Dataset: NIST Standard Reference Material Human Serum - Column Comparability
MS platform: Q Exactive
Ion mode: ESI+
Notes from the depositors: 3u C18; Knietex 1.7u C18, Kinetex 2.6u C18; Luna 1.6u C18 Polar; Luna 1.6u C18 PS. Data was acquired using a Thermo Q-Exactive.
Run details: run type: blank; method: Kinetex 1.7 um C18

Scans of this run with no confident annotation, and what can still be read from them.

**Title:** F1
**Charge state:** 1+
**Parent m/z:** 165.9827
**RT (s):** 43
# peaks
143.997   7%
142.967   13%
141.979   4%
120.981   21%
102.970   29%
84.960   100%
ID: Likely inorganic or metal-containing ion. (p = 0.80)

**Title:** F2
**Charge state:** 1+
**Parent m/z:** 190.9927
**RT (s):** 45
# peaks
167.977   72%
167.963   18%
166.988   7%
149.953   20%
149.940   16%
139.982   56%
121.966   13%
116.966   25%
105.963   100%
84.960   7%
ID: Likely inorganic or metal-containing ion. (p = 0.80)

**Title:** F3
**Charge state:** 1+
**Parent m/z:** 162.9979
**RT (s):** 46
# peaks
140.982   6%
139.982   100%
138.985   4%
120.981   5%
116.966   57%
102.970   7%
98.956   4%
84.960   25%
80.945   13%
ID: Likely inorganic or metal-containing ion. (p = 0.80)

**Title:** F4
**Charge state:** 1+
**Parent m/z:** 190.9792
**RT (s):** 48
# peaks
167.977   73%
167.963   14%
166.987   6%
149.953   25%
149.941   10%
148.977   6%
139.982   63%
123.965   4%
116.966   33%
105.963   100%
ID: Likely inorganic or metal-containing ion. (p = 0.80)

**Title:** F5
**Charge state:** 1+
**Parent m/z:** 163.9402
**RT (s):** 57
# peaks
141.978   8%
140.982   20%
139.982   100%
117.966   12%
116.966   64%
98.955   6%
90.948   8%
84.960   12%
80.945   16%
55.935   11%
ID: Likely inorganic or metal-containing ion. (p = 0.80)

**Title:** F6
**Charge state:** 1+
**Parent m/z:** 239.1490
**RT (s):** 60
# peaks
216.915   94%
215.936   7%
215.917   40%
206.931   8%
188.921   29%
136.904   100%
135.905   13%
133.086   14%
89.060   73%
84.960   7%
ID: The ion is C10H23O6+. Much of the strong signal is not assigned to this ion.

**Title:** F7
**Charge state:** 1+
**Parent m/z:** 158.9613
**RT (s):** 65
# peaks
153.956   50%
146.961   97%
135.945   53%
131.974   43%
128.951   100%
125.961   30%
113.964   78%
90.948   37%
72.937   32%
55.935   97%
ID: Likely inorganic or metal-containing ion. (p = 0.80)

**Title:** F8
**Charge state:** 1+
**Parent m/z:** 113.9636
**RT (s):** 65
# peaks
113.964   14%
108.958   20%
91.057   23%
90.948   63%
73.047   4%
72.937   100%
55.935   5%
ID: Reads as iron adduct ion (FeC2H4NO+). (p = 0.97)

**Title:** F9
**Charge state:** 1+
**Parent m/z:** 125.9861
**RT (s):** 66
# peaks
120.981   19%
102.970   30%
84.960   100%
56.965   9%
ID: Reads as calcium adduct ion (CaC3H4NO2+). (p = 0.65)

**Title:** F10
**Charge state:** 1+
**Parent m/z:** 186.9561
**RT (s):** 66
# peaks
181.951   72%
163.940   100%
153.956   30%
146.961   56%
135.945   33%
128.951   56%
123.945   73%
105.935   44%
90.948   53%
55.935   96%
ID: Likely inorganic or metal-containing ion. (p = 0.80)

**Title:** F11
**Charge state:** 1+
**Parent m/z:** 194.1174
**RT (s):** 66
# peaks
194.117   100% = precursor
170.973   3%
135.044   55% = C8H7O2+ loss of C3H9N
109.959   3%
107.049   3% = C7H7O+ loss of C4H9NO
58.066   16% = C3H8N+
ID: Likely formula C11H16NO2 ([M]+, ion C11H16NO2+). (p = 0.87).
Structure candidates for C11H16NO2 [M]+, most likely first: (4-carboxyphenyl)methyl-trimethylazanium, C[N+](C)(C)Cc1ccc(C(=O)O)cc1 0.55; (3-carboxyphenyl)methyl-trimethylazanium, C[N+](C)(C)Cc1cccc(C(=O)O)c1 0.06; not listed 0.39

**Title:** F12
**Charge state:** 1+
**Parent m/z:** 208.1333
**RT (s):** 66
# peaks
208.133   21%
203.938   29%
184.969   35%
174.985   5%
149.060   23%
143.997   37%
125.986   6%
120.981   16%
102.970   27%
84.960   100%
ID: Ion formula probably C12H18NO2+. Much of the strong signal is not assigned to this ion.

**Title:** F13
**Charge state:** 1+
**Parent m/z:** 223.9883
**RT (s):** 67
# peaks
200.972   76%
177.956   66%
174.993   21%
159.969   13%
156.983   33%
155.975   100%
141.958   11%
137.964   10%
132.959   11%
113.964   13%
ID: Likely inorganic or metal-containing ion. (p = 0.80)

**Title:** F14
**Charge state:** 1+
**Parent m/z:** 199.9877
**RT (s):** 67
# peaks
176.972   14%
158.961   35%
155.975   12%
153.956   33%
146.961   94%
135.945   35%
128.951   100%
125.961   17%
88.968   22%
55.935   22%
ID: Likely inorganic or metal-containing ion. (p = 0.80)

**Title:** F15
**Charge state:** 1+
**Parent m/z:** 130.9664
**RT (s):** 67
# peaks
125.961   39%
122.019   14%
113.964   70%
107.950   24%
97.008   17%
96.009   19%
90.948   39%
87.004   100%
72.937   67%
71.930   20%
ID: Reads as iron adduct ion (FeC2H5NO2+). (p = 0.97)
